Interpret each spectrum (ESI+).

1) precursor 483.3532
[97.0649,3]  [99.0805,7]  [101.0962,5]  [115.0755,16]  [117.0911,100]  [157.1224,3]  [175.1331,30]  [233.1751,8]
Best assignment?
Tentatively PPG (8), CC(O)COC(C)COC(C)COC(C)COC(C)COC(C)COC(C)COC(C)CO (C24H50O9, [M+H]+). tR 466 s.
Peak assignments: 233.1751 C12H25O4+; 175.1331 C9H19O3+; 117.0911 C6H13O2+; 115.0755 C6H11O2+; 101.0962 C6H13O+; 99.0805 C6H11O+
Possible structures for C24H50O9 [M+H]+ (probability): 0.63 PPG (8), CC(O)COC(C)COC(C)COC(C)COC(C)COC(C)COC(C)COC(C)CO; 0.06 CC(O)COC(C)COC(C)COC(C)COCC(C)OCC(C)OCC(C)OCC(C)O; 0.06 OCCCOCCCOCCCOCCCOCCCOCCCOCCCOCCCO; 0.25 none of these

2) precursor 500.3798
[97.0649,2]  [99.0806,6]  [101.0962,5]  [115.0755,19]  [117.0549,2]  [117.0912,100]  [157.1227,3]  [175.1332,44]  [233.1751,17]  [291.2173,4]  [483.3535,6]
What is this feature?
[M+NH4]+ of C24H50O9, probably PPG (8), CC(O)COC(C)COC(C)COC(C)COC(C)COC(C)COC(C)COC(C)CO. tR 470 s.
Peak assignments: 483.3535 C24H51O9+ (NH3 lost); 233.1751 C12H25O4+; 175.1332 C9H19O3+; 117.0912 C6H13O2+; 115.0755 C6H11O2+; 101.0962 C6H13O+; 99.0806 C6H11O+
Possible structures for C24H50O9 [M+NH4]+ (probability): 0.77 PPG (8), CC(O)COC(C)COC(C)COC(C)COC(C)COC(C)COC(C)COC(C)CO; 0.05 OCCCOCCCOCCCOCCCOCCCOCCCOCCCOCCCO; 0.04 CC(O)COC(C)COC(C)COC(C)COCC(C)OCC(C)OCC(C)OCC(C)O; 0.14 none of these

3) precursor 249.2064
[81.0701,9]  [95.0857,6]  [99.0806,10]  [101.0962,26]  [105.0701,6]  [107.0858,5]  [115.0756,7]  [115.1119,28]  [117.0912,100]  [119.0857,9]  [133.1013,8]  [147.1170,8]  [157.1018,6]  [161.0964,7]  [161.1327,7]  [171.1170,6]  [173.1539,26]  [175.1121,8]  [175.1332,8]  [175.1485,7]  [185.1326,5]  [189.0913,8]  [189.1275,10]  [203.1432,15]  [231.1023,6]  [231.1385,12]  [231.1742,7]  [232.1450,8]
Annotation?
C13H29O4+; most likely C13H28O4 as [M+H]+. No structure assigned. tR 470 s.
Peak assignments: 175.1332 C9H19O3+ (C4H10O lost); 173.1539 C10H21O2+ (C3H8O2 lost); 161.1327 C12H17+ (CH12O4 lost); 147.1170 C11H15+; 119.0857 C9H11+; 117.0912 C6H13O2+; 115.1119 C7H15O+; 115.0756 C6H11O2+; 107.0858 C8H11+; 105.0701 C8H9+; 101.0962 C6H13O+; 99.0806 C6H11O+; 95.0857 C7H11+; 81.0701 C6H9+

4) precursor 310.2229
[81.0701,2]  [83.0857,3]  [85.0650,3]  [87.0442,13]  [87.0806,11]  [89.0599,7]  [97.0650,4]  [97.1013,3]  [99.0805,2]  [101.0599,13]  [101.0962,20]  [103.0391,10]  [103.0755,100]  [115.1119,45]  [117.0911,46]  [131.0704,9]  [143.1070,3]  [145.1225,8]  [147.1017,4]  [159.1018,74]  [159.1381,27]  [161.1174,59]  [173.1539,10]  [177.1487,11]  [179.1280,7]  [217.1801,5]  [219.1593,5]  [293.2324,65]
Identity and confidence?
C14H32NO6+; most likely C14H28O6 as [M+NH4]+. No structure assigned. tR 474 s.
Peak assignments: 219.1593 C11H23O4+ (C3H9NO2 lost); 217.1801 C12H25O3+ (C2H7NO3 lost); 179.1280 C8H19O4+; 177.1487 C9H21O3+; 173.1539 C10H21O2+; 161.1174 C8H17O3+; 159.1381 C9H19O2+; 159.1018 C8H15O3+; 147.1017 C7H15O3+; 145.1225 C8H17O2+; 131.0704 C6H11O3+; 117.0911 C6H13O2+; 115.1119 C7H15O+; 103.0755 C5H11O2+; 103.0391 C4H7O3+; 101.0962 C6H13O+; 101.0599 C5H9O2+; 89.0599 C4H9O2+; 87.0806 C5H11O+; 87.0442 C4H7O2+

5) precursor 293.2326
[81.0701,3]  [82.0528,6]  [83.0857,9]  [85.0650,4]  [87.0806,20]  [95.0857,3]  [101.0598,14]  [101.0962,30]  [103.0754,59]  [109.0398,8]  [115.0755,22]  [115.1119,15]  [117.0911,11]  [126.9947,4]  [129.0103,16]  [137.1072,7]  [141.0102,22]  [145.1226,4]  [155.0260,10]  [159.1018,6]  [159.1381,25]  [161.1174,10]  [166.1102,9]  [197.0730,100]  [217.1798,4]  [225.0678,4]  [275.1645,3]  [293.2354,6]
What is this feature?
C15H33O5+; most likely C15H32O5 as [M+H]+. No structure assigned. A better scan would help confirm this. tR 475 s.
Peak assignments: 293.2354 C15H33O5+ precursor; 161.1174 C8H17O3+; 159.1381 C9H19O2+; 159.1018 C8H15O3+; 117.0911 C6H13O2+; 115.1119 C7H15O+; 115.0755 C6H11O2+; 103.0754 C5H11O2+; 101.0962 C6H13O+; 101.0598 C5H9O2+; 87.0806 C5H11O+; 83.0857 C6H11+

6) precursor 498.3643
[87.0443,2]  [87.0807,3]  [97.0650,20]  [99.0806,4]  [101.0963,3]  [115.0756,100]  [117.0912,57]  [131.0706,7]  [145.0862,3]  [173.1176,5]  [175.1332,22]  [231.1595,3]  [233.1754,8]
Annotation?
C24H52NO9+; most likely C24H48O9 as [M+NH4]+. No structure assigned. tR 478 s.
Peak assignments: 233.1754 C12H25O4+; 175.1332 C9H19O3+; 173.1176 C9H17O3+; 131.0706 C6H11O3+; 117.0912 C6H13O2+; 115.0756 C6H11O2+; 99.0806 C6H11O+; 97.0650 C6H9O+

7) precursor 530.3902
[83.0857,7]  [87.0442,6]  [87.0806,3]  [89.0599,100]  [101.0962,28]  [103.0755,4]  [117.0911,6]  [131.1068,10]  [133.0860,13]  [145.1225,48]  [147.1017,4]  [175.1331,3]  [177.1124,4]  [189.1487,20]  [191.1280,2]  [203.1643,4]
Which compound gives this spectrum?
C25H56NO10+; most likely C25H52O10 as [M+NH4]+. No structure assigned. tR 479 s.
Peak assignments: 189.1487 C10H21O3+; 147.1017 C7H15O3+; 145.1225 C8H17O2+; 131.1068 C7H15O2+; 117.0911 C6H13O2+; 103.0755 C5H11O2+; 101.0962 C6H13O+; 89.0599 C4H9O2+; 87.0442 C4H7O2+; 83.0857 C6H11+
Possible structures for C25H52O10 [M+NH4]+ (probability): 0.07 CCCCOCCOCCOCCOCCOCCOCCOCCOCCOCCOC(C)C; 0.03 CCCCOCCOCCOCCOCCOCCOCCOCCOCCOCCOCCC (in silico); 0.90 none of these

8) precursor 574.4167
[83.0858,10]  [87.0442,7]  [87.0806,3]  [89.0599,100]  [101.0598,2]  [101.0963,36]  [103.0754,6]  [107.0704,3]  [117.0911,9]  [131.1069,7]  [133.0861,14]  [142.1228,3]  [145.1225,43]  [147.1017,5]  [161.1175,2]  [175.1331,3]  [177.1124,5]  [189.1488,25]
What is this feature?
C27H60NO11+; most likely C27H56O11 as [M+NH4]+. No structure assigned. tR 480 s.
Peak assignments: 189.1488 C10H21O3+; 177.1124 C8H17O4+; 147.1017 C7H15O3+; 145.1225 C8H17O2+; 131.1069 C7H15O2+; 117.0911 C6H13O2+; 103.0754 C5H11O2+; 101.0963 C6H13O+; 89.0599 C4H9O2+; 87.0442 C4H7O2+; 83.0858 C6H11+
Possible structures for C27H56O11 [M+NH4]+ (probability): 0.21 CCCCOCCOCCOCCOCCOCCOCCOCCOCCOCCOCCOC(C)C; 0.06 CCCCOCCOCCOCCOCCOCCOCCOCCOCCOCCOCCOCCC; 0.73 none of these

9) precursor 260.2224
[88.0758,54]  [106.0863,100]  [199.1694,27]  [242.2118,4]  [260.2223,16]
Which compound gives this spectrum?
[M+H]+ of C14H29NO3, probably N,N-bis(2-hydroxyethyl)decanamide, CCCCCCCCCC(=O)N(CCO)CCO. tR 499 s.
Peak assignments: 260.2223 C14H30NO3+ precursor; 242.2118 C14H28NO2+ (H2O lost); 199.1694 C12H23O2+ (C2H7NO lost); 106.0863 C4H12NO2+; 88.0758 C4H10NO+
Possible structures for C14H29NO3 [M+H]+ (probability): 0.77 N,N-bis(2-hydroxyethyl)decanamide, CCCCCCCCCC(=O)N(CCO)CCO; 0.23 none of these

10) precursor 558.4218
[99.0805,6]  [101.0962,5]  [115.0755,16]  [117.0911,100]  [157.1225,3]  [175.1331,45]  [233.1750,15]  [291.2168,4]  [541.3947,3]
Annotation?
Tentatively PPG (9), CC(O)COC(C)COC(C)COC(C)COC(C)COC(C)COC(C)COC(C)COC(C)CO (C27H56O10, [M+NH4]+). tR 499 s.
Peak assignments: 233.1750 C12H25O4+; 175.1331 C9H19O3+; 117.0911 C6H13O2+; 115.0755 C6H11O2+; 101.0962 C6H13O+; 99.0805 C6H11O+
Possible structures for C27H56O10 [M+NH4]+ (probability): 0.67 PPG (9), CC(O)COC(C)COC(C)COC(C)COC(C)COC(C)COC(C)COC(C)COC(C)CO; 0.33 none of these

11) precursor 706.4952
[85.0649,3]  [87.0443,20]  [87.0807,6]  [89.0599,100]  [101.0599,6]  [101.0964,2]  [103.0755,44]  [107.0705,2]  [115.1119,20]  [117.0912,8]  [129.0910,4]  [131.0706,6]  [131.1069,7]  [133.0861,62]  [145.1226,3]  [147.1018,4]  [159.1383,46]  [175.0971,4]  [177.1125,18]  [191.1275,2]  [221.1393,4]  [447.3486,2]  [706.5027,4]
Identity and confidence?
Ion formula probably C33H72NO14+. tR 501 s.
Peak assignments: 706.5027 C33H72NO14+ precursor; 177.1125 C8H17O4+; 175.0971 C8H15O4+; 159.1383 C9H19O2+; 147.1018 C7H15O3+; 131.1069 C7H15O2+; 131.0706 C6H11O3+; 129.0910 C7H13O2+; 117.0912 C6H13O2+; 115.1119 C7H15O+; 103.0755 C5H11O2+; 101.0599 C5H9O2+; 89.0599 C4H9O2+; 87.0807 C5H11O+; 87.0443 C4H7O2+

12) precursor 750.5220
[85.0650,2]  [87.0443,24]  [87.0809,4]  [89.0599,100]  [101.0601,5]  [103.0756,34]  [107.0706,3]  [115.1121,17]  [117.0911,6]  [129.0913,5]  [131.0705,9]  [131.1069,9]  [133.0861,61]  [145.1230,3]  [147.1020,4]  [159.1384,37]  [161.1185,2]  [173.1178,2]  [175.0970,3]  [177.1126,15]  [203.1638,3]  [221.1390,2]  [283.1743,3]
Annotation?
Fragments with one fitting formula: 159.1384 C9H19O2+, 131.1069 C7H15O2+, 131.0705 C6H11O3+, 129.0913 C7H13O2+, 117.0911 C6H13O2+, 115.1121 C7H15O+, 103.0756 C5H11O2+, 101.0601 C5H9O2+, 89.0599 C4H9O2+, 87.0443 C4H7O2+. Commonly read as 89.0599 (polyethylene glycol unit), though other structures fit. No formula scored well. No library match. tR 502 s.

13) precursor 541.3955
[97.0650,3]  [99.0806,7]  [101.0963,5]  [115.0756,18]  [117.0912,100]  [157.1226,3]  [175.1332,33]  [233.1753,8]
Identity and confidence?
Tentatively PPG (9), CC(O)COC(C)COC(C)COC(C)COC(C)COC(C)COC(C)COC(C)COC(C)CO (C27H56O10, [M+H]+). tR 503 s.
Peak assignments: 233.1753 C12H25O4+; 175.1332 C9H19O3+; 117.0912 C6H13O2+; 115.0756 C6H11O2+; 101.0963 C6H13O+; 99.0806 C6H11O+
Possible structures for C27H56O10 [M+H]+ (probability): 0.67 PPG (9), CC(O)COC(C)COC(C)COC(C)COC(C)COC(C)COC(C)COC(C)COC(C)CO; 0.33 none of these

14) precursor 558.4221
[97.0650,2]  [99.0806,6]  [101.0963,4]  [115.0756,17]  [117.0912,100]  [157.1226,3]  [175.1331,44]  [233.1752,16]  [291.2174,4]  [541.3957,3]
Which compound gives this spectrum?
Tentatively PPG (9), CC(O)COC(C)COC(C)COC(C)COC(C)COC(C)COC(C)COC(C)COC(C)CO (C27H56O10, [M+NH4]+). tR 505 s.
Peak assignments: 233.1752 C12H25O4+; 175.1331 C9H19O3+; 117.0912 C6H13O2+; 115.0756 C6H11O2+; 101.0963 C6H13O+; 99.0806 C6H11O+
Possible structures for C27H56O10 [M+NH4]+ (probability): 0.67 PPG (9), CC(O)COC(C)COC(C)COC(C)COC(C)COC(C)COC(C)COC(C)COC(C)CO; 0.33 none of these

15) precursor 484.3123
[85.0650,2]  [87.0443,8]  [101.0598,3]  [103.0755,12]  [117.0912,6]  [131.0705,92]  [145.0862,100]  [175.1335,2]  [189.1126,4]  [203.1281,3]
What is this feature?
C22H46NO10+; most likely C22H42O10 as [M+NH4]+. No structure assigned. tR 508 s.
Peak assignments: 145.0862 C7H13O3+; 131.0705 C6H11O3+; 117.0912 C6H13O2+; 103.0755 C5H11O2+; 87.0443 C4H7O2+

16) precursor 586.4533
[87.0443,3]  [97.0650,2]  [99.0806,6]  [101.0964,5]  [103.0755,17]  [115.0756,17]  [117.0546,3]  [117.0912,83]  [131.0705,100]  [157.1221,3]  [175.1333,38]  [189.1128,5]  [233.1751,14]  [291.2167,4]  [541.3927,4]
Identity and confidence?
C29H64NO10+; most likely C29H60O10 as [M+NH4]+. No structure assigned. tR 508 s.
Peak assignments: 291.2167 C15H31O5+; 233.1751 C12H25O4+; 189.1128 C9H17O4+; 175.1333 C9H19O3+; 131.0705 C6H11O3+; 117.0912 C6H13O2+; 115.0756 C6H11O2+; 103.0755 C5H11O2+; 101.0964 C6H13O+; 99.0806 C6H11O+
Possible structures for C29H60O10 [M+NH4]+ (probability): 0.35 CCOCC(C)OCC(C)OCC(C)OCC(C)OCC(C)OCC(C)OCC(C)OCC(C)OCC(C)O; 0.27 CCOC(C)COC(C)COC(C)COC(C)COC(C)COC(C)COC(C)COC(C)COC(C)CO; 0.38 none of these

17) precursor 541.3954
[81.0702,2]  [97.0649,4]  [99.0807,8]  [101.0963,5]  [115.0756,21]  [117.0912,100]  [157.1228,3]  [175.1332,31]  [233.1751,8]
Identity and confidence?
Tentatively PPG (9), CC(O)COC(C)COC(C)COC(C)COC(C)COC(C)COC(C)COC(C)COC(C)CO (C27H56O10, [M+H]+). tR 509 s.
Peak assignments: 233.1751 C12H25O4+; 175.1332 C9H19O3+; 117.0912 C6H13O2+; 115.0756 C6H11O2+; 101.0963 C6H13O+; 99.0807 C6H11O+
Possible structures for C27H56O10 [M+H]+ (probability): 0.67 PPG (9), CC(O)COC(C)COC(C)COC(C)COC(C)COC(C)COC(C)COC(C)COC(C)CO; 0.33 none of these

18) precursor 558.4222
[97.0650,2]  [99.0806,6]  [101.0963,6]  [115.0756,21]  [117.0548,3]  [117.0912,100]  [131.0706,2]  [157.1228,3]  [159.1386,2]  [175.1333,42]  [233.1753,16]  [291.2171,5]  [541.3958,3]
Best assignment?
Tentatively PPG (9), CC(O)COC(C)COC(C)COC(C)COC(C)COC(C)COC(C)COC(C)COC(C)CO (C27H56O10, [M+NH4]+). tR 511 s.
Peak assignments: 291.2171 C15H31O5+; 233.1753 C12H25O4+; 175.1333 C9H19O3+; 117.0912 C6H13O2+; 115.0756 C6H11O2+; 101.0963 C6H13O+; 99.0806 C6H11O+
Possible structures for C27H56O10 [M+NH4]+ (probability): 0.67 PPG (9), CC(O)COC(C)COC(C)COC(C)COC(C)COC(C)COC(C)COC(C)COC(C)CO; 0.33 none of these

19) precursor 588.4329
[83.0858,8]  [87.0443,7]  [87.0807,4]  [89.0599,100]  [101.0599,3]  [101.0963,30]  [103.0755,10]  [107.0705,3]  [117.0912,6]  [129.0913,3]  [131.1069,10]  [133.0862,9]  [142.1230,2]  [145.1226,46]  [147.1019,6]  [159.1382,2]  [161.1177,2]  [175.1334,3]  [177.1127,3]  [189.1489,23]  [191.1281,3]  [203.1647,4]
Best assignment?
C28H62NO11+; most likely C28H58O11 as [M+NH4]+. No structure assigned. Likely class: Organooxygen compounds. tR 515 s.
Peak assignments: 203.1647 C11H23O3+; 189.1489 C10H21O3+; 147.1019 C7H15O3+; 145.1226 C8H17O2+; 131.1069 C7H15O2+; 117.0912 C6H13O2+; 103.0755 C5H11O2+; 101.0963 C6H13O+; 89.0599 C4H9O2+; 87.0443 C4H7O2+; 83.0858 C6H11+
Possible structures for C28H58O11 [M+NH4]+ (probability): 0.22 CCCCOCCOCCOCCOCCOCCOCCOCCOCCOCCOCCOCCCC; 0.78 none of these

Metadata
Source given for the study: environmental samples
Instrument: Q Exactive
Preparation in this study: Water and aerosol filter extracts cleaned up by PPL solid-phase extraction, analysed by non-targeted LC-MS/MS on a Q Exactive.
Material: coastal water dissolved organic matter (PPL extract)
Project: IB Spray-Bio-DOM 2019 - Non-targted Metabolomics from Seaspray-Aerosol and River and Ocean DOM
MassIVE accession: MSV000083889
